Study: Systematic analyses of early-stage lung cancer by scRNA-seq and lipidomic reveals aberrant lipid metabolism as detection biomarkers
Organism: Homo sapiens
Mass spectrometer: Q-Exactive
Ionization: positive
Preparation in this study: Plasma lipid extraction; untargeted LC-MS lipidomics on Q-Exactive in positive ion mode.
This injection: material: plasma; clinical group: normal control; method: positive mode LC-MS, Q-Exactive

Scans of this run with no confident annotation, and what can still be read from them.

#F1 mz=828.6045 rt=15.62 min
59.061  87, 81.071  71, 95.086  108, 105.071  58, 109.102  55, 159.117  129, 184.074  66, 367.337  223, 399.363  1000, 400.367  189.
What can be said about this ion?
Low-mass fragments fit 109.102 C8H13+, 105.071 C8H9+, 95.086 C7H11+, 81.071 C6H9+, 59.061 C2H7N2+. Formula: undetermined. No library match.

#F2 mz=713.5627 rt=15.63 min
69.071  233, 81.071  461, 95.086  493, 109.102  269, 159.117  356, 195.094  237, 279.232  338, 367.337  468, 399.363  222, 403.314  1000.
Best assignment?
Low-mass fragments fit 109.102 C8H13+, 95.086 C7H11+, 81.071 C6H9+, 69.071 C5H9+. Formula: undetermined. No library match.

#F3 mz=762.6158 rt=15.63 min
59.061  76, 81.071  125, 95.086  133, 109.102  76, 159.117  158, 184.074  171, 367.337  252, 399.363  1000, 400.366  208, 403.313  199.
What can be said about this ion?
Low-mass fragments fit 109.102 C8H13+, 95.086 C7H11+, 81.071 C6H9+, 59.061 C2H7N2+. Formula: undetermined. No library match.

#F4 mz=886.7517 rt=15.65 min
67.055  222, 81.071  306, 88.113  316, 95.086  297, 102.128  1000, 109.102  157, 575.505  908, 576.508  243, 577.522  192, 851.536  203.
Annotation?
Composition C55H100NO7+; not identified further. A better scan would help confirm this.
Assigned peaks: 67.055 = C5H7+; 81.071 = C6H9+; 95.086 = C7H11+; 109.102 = C8H13+; 575.505 = C37H67O4+; 577.522 = C37H69O4+

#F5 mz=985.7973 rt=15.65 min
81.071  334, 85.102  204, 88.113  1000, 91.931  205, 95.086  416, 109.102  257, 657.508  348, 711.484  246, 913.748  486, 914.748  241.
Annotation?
Tentative composition C63H105N2O6+. Another ion of the same compound would help confirm this.
Assigned peaks: 81.071 = C6H9+; 85.102 = C6H13+; 88.113 = C5H14N+; 95.086 = C7H11+; 109.102 = C8H13+; 913.748 = C59H97N2O5+ (loss of C4H8O)

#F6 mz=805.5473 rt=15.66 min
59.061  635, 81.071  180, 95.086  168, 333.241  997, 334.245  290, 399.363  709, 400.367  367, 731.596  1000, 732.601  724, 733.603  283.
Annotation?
Low-mass fragments fit 95.086 C7H11+, 81.071 C6H9+, 59.061 C2H7N2+. Formula: undetermined. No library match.

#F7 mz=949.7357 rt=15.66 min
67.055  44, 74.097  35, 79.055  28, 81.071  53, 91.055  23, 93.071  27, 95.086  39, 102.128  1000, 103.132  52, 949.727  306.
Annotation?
Tentative composition C61H98NaO6+. A better scan would help confirm this. Some main peaks are unassigned, so the spectrum may be mixed.

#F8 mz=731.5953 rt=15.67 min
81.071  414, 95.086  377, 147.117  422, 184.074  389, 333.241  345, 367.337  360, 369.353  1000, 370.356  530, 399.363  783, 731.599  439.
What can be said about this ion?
Low-mass fragments fit 95.086 C7H11+, 81.071 C6H9+. Formula: undetermined. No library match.

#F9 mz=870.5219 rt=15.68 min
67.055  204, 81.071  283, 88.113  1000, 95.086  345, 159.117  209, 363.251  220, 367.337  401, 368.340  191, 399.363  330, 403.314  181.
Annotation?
Low-mass fragments fit 95.086 C7H11+, 88.113 C5H14N+, 81.071 C6H9+, 67.055 C5H7+. Formula: undetermined. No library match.

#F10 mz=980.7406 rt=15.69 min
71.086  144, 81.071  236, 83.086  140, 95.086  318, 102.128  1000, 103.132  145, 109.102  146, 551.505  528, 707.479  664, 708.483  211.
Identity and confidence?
Low-mass fragments fit 109.102 C8H13+, 102.128 C6H16N+, 95.086 C7H11+, 83.086 C6H11+, 81.071 C6H9+, 71.086 C5H11+. Formula: undetermined. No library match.

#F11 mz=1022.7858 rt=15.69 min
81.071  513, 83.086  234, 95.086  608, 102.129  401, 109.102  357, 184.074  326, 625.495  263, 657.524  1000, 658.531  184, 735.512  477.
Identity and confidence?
Low-mass fragments fit 109.102 C8H13+, 102.129 C6H16N+, 95.086 C7H11+, 83.086 C6H11+, 81.071 C6H9+. Formula: undetermined. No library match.

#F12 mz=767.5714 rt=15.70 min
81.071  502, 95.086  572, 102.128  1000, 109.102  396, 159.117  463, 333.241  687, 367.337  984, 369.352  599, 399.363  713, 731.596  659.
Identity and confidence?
Losses from the precursor: HCl to 731.596. Low-mass fragments fit 109.102 C8H13+, 102.128 C6H16N+, 95.086 C7H11+, 81.071 C6H9+. Formula: undetermined. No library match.

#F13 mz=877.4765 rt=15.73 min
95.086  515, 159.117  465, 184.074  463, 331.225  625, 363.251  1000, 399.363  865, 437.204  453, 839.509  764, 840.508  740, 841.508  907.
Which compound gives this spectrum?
Losses from the precursor: HCl to 841.508. Low-mass fragments fit 95.086 C7H11+. Formula: undetermined. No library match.

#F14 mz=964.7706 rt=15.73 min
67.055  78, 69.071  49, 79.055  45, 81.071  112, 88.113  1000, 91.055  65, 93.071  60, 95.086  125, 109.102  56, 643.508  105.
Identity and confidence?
Low-mass fragments fit 109.102 C8H13+, 95.086 C7H11+, 93.071 C7H9+, 91.055 C7H7+, 88.113 C5H14N+, 81.071 C6H9+, 67.055 C5H7+. Formula: undetermined. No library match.

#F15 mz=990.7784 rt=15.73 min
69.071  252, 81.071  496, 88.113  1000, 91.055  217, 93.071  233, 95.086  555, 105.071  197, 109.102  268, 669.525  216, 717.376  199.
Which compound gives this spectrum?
Low-mass fragments fit 109.102 C8H13+, 105.071 C8H9+, 95.086 C7H11+, 93.071 C7H9+, 91.055 C7H7+, 88.113 C5H14N+, 81.071 C6H9+, 69.071 C5H9+. Formula: undetermined. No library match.

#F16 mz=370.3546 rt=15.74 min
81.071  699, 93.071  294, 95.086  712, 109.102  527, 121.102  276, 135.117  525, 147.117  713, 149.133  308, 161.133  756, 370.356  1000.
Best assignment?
Composition C27H45+; not identified further. Likely class: Steroids and steroid derivatives. The selected precursor is its M+1 isotope peak.

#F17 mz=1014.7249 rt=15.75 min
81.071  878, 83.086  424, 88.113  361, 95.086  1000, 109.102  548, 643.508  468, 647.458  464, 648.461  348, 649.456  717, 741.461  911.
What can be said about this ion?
Low-mass fragments fit 109.102 C8H13+, 95.086 C7H11+, 88.113 C5H14N+, 83.086 C6H11+, 81.071 C6H9+. Formula: undetermined. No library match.

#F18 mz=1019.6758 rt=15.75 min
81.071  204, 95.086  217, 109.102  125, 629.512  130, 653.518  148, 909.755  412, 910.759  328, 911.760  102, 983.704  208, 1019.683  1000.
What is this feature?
Losses from the precursor: HCl to 983.704. Low-mass fragments fit 109.102 C8H13+, 95.086 C7H11+, 81.071 C6H9+. Formula: undetermined. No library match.

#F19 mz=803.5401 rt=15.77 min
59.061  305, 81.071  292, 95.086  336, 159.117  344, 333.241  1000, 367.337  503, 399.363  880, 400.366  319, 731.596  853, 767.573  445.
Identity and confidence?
Low-mass fragments fit 95.086 C7H11+, 81.071 C6H9+, 59.061 C2H7N2+. Formula: undetermined. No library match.

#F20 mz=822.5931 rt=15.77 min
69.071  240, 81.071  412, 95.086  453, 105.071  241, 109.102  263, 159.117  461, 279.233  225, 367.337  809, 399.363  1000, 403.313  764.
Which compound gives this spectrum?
Low-mass fragments fit 109.102 C8H13+, 105.071 C8H9+, 95.086 C7H11+, 81.071 C6H9+, 69.071 C5H9+. Formula: undetermined. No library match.

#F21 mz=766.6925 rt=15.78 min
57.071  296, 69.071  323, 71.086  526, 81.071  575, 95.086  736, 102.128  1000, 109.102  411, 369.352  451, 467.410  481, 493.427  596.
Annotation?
Tentative composition C47H92NO6+. Likely class: Glycerolipids.
Assigned peaks: 57.071 = C4H9+; 69.071 = C5H9+; 71.086 = C5H11+; 81.071 = C6H9+; 95.086 = C7H11+; 109.102 = C8H13+; 369.352 = C27H45+; 467.410 = C29H55O4+; 493.427 = C31H57O4+

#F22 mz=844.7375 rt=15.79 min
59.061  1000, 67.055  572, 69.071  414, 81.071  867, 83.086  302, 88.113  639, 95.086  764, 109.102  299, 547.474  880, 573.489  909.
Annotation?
Composition C53H98NO6+; not identified further. Likely class: Glycerolipids.
Assigned peaks: 67.055 = C5H7+; 69.071 = C5H9+; 81.071 = C6H9+; 83.086 = C6H11+; 95.086 = C7H11+; 109.102 = C8H13+; 547.474 = C35H63O4+; 573.489 = C37H65O4+

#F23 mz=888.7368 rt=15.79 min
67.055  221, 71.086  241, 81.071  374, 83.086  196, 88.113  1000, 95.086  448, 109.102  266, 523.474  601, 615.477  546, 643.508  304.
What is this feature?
Tentative composition C58H98NO5+. Another ion of the same compound would help confirm this.
Assigned peaks: 67.055 = C5H7+; 71.086 = C5H11+; 81.071 = C6H9+; 83.086 = C6H11+; 88.113 = C5H14N+; 95.086 = C7H11+; 109.102 = C8H13+; 523.474 = C33H63O4+; 615.477 = C42H63O3+; 643.508 = C44H67O3+

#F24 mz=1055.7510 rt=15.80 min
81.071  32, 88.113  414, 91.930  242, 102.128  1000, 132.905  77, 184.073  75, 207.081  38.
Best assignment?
Low-mass fragments fit 102.128 C6H16N+, 88.113 C5H14N+. Formula: undetermined. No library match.

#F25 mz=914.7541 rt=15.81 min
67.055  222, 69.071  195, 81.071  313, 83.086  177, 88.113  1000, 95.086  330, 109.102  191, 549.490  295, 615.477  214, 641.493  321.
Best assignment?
Tentative composition C55H105KNO6+. Another ion of the same compound would help confirm this.
Assigned peaks: 67.055 = C5H7+; 69.071 = C5H9+; 81.071 = C6H9+; 83.086 = C6H11+; 88.113 = C5H14N+; 95.086 = C7H11+; 109.102 = C8H13+; 549.490 = C35H65O4+; 615.477 = C37H68KO4+; 641.493 = C39H70KO4+

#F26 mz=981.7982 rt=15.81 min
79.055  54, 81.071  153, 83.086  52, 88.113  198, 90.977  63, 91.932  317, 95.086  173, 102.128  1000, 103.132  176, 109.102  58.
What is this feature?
Low-mass fragments fit 109.102 C8H13+, 102.128 C6H16N+, 95.086 C7H11+, 88.113 C5H14N+, 83.086 C6H11+, 81.071 C6H9+, 79.055 C6H7+. Formula: undetermined. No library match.

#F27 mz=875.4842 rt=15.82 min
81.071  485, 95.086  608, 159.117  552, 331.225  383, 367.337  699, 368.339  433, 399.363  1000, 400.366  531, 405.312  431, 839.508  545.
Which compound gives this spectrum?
Losses from the precursor: HCl to 839.508. Low-mass fragments fit 95.086 C7H11+, 81.071 C6H9+. Formula: undetermined. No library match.

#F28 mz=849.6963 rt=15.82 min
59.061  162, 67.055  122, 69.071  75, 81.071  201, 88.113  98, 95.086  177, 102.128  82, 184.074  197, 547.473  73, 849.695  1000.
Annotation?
Low-mass fragments fit 102.128 C6H16N+, 95.086 C7H11+, 88.113 C5H14N+, 81.071 C6H9+, 69.071 C5H9+, 67.055 C5H7+, 59.061 C2H7N2+. Formula: undetermined. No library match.

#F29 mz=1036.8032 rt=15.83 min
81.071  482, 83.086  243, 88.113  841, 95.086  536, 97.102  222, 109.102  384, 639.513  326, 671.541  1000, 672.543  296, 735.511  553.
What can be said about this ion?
Low-mass fragments fit 109.102 C8H13+, 97.102 C7H13+, 95.086 C7H11+, 88.113 C5H14N+, 83.086 C6H11+, 81.071 C6H9+. Formula: undetermined. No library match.

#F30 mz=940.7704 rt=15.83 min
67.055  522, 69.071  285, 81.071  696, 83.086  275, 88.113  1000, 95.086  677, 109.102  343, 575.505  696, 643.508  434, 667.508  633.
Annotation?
Tentative composition C57H107KNO6+. Another ion of the same compound would help confirm this.
Assigned peaks: 67.055 = C5H7+; 69.071 = C5H9+; 81.071 = C6H9+; 83.086 = C6H11+; 88.113 = C5H14N+; 95.086 = C7H11+; 109.102 = C8H13+; 575.505 = C37H67O4+; 643.508 = C39H72KO4+; 667.508 = C41H72KO4+

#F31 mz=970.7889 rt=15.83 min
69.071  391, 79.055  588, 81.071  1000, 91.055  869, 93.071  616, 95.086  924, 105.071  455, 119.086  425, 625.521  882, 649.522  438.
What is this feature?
Tentative composition C63H104NO6+. Likely class: Glycerolipids.
Assigned peaks: 69.071 = C5H9+; 79.055 = C6H7+; 81.071 = C6H9+; 91.055 = C7H7+; 93.071 = C7H9+; 95.086 = C7H11+; 105.071 = C8H9+; 119.086 = C9H11+; 625.521 = C41H69O4+; 649.522 = C43H69O4+

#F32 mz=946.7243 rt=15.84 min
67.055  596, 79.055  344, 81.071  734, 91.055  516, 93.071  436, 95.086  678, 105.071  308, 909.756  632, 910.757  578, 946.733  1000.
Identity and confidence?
Tentative composition C58H101KNO6+. Another ion of the same compound would help confirm this.
Assigned peaks: 67.055 = C5H7+; 79.055 = C6H7+; 81.071 = C6H9+; 91.055 = C7H7+; 93.071 = C7H9+; 95.086 = C7H11+; 105.071 = C8H9+; 946.733 = C58H101KNO6+ precursor

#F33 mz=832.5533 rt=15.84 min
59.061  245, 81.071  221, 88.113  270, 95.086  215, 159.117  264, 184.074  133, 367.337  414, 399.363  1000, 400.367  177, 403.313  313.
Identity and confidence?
Low-mass fragments fit 95.086 C7H11+, 88.113 C5H14N+, 81.071 C6H9+, 59.061 C2H7N2+. Formula: undetermined. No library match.

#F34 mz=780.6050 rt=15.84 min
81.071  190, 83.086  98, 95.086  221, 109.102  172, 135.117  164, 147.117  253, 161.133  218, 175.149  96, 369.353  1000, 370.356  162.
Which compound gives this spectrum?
Low-mass fragments fit 109.102 C8H13+, 95.086 C7H11+, 83.086 C6H11+, 81.071 C6H9+. Formula: undetermined. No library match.
